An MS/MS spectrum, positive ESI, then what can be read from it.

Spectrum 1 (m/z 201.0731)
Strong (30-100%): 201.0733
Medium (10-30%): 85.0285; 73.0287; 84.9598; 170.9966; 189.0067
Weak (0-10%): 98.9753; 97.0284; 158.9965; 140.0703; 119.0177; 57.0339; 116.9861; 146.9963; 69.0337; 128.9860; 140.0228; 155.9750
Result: Ion formula probably C7H14NaO5+. This ion alone may not settle the call. Eluted at 0.7 min.

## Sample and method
Source given for the study: environmental samples
MS platform: Q Exactive
Preparation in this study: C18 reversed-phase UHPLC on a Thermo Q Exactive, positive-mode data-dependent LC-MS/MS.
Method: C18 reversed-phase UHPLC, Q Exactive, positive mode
Study: EMP 500 Metabolomics
